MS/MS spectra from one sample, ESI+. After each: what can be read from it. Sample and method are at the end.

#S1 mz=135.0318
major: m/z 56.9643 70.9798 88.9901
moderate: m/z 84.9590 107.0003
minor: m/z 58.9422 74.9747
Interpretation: Precursor loses C2H4 to 107.0003, C2H6O to 88.9901. Elutes at 17.6 min.

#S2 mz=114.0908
major: m/z 68.0489 [C4H6N+ (C2H6O lost)] 114.0904 [precursor]
moderate: m/z 51.9395 55.0174 [C3H3O+ (C3H9N lost)] 55.0538 [C4H7+ (C2H5NO lost)] 66.9377 69.0693 [C5H9+ (CH3NO lost)] 70.0646 [C4H8N+ (C2H4O lost)] 72.0438 [C3H6NO+ (C3H6 lost)] 79.0535 [C6H7+ (H2O + NH3 lost)] 82.0280 84.0801 [C5H10N+ (CH2O lost)] 86.0593 [C4H8NO+ (C2H4 lost)] 86.0706 96.0800 [C6H10N+ (H2O lost)]
minor: m/z 54.0335 [C3H4N+ (C3H8O lost)] 56.0493 [C3H6N+ (C3H6O lost)] 58.0649 [C3H8N+ (C3H4O lost)] 69.0331 [C4H5O+ (C2H7N lost)] 71.0486 [C4H7O+ (C2H5N lost)] 72.0802 [C4H10N+ (C2H2O lost)] 97.0641 [C6H9O+ (NH3 lost)]
Interpretation: Ion C6H12NO+, likely [M+H]+ of C6H11NO; structure open. Estimated probability 0.71. Elutes at 17.6 min.
Ranked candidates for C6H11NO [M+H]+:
  Caprolactam, OC1=NCCCCC1 (0.33)
  2-imino-4-methylpentanal, CC(C)CC(=N)C=O (0.05)
  2-iminohexanal, CCCCC(=N)C=O (0.05)
  other (0.57)

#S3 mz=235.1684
major: m/z 57.0694 [C4H9+] 179.1056 [C11H15O2+ (C4H8 lost)] 235.1682 [precursor]
moderate: m/z 56.9642 67.0535 [C5H7+] 81.0691 [C6H9+] 84.9590 95.0845 [C7H11+] 140.8943 158.9046 176.9153
minor: m/z 74.9301 91.0536 [C7H7+] 93.0693 [C7H9+] 105.0687 [C8H9+] 107.0840 [C8H11+] 119.0847 [C9H11+] 123.0429 [C7H7O2+] 133.1003 [C10H13+] 194.9257 206.9255 217.1941
Interpretation: Tentatively 3,5-Ditert-butyl-4-hydroxybenzaldehyde, CC(C)(C)c1cc(C=O)cc(C(C)(C)C)c1O or a related isomer (C15H22O2, [M+H]+). Estimated probability 0.52. Elutes at 17.6 min.
Ranked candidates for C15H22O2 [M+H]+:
  3,5-Ditert-butyl-4-hydroxybenzaldehyde, CC(C)(C)c1cc(C=O)cc(C(C)(C)C)c1O (0.26)
  3,5-Di-tert-butylsalicylaldehyde, CC(C)(C)c1cc(C=O)c(O)c(C(C)(C)C)c1 (0.12)
  other (0.62)

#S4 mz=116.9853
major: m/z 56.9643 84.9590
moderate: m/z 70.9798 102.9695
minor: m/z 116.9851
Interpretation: Likely inorganic or metal-containing ion. Estimated probability 0.80. Elutes at 17.7 min.

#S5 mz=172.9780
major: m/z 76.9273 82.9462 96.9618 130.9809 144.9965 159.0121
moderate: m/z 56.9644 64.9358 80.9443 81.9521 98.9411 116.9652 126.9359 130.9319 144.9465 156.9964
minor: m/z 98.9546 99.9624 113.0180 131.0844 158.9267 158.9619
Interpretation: Likely inorganic or metal-containing ion. Estimated probability 0.80. Elutes at 17.7 min.

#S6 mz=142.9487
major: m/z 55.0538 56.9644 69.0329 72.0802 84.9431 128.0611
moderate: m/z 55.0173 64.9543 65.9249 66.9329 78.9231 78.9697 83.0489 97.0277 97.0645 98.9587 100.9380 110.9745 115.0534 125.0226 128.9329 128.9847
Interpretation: Precursor loses C2H2O to 100.9380, CO2 to 98.9587. Elutes at 17.6 min.

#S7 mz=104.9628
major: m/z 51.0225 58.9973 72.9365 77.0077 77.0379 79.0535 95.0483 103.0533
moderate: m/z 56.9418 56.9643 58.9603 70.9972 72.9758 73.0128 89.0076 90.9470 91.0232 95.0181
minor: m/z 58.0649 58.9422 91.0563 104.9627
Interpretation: Precursor loses CH4O to 72.9365. Elutes at 17.6 min.

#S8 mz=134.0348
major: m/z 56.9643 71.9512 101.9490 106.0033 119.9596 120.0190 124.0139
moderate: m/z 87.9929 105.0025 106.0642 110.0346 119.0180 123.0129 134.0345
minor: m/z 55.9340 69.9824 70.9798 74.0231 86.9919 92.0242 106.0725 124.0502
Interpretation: Precursor loses C2H4 to 106.0033, C2H6O to 87.9929. Elutes at 17.6 min.

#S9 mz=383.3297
major: m/z 80.9473 81.0691 [C6H9+] 95.0850 [C7H11+]
moderate: m/z 57.0696 [C4H9+] 82.0726 84.9591 93.0693 [C7H9+] 96.0879 109.1007 [C8H13+] 141.1572 374.8867
Interpretation: Ion formula probably C27H43O+. Estimated probability 0.67. Elutes at 17.6 min.
Ranked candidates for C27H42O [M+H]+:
  3,5-cholestadien-7-one, CC(C)CCCC(C)C1CCC2C3C(=O)C=C4C=CCCC4(C)C3CCC12C (0.46)
  other (0.54)

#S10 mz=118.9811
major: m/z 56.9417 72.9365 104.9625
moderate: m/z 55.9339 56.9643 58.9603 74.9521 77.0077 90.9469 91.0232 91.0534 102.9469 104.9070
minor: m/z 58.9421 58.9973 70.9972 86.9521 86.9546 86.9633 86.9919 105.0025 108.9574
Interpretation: Likely inorganic or metal-containing ion. Estimated probability 0.80. Elutes at 17.6 min.

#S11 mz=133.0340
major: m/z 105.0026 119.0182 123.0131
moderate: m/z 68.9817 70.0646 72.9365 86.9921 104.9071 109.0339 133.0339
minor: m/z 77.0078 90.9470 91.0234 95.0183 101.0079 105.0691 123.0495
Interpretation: Reads as magnesium adduct ion (MgC3H9O4+). Estimated probability 0.97. Elutes at 17.6 min.

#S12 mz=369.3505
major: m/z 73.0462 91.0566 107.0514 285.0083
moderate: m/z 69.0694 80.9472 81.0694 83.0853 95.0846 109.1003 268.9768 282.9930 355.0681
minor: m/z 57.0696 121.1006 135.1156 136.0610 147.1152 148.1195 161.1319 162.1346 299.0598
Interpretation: The ion is C27H45+. This scan alone may not settle the call. Much of the strong signal is not assigned to this ion. Elutes at 17.7 min.

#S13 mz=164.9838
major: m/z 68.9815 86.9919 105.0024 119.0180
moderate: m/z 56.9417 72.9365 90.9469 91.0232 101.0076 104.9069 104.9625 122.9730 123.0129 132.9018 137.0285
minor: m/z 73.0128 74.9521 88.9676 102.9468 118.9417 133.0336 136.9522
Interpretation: Likely inorganic or metal-containing ion. Estimated probability 0.80. Elutes at 17.6 min.

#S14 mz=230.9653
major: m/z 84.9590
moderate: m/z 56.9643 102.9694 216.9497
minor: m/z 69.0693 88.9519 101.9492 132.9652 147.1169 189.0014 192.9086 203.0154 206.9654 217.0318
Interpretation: Likely inorganic or metal-containing ion. Estimated probability 0.80. Elutes at 17.6 min.

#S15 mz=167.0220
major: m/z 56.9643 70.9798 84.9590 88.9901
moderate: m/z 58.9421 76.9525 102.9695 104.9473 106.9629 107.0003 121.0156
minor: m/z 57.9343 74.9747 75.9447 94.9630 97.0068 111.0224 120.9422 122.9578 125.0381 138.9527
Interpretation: Likely inorganic or metal-containing ion. Estimated probability 0.80. Elutes at 17.7 min.

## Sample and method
Instrument: Orbitrap Fusion Lumos
Study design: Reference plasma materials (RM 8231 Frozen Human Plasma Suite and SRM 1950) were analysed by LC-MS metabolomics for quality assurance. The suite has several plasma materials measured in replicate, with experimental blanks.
Method: C18 HSS T3, positive mode
Run type: blank
Study: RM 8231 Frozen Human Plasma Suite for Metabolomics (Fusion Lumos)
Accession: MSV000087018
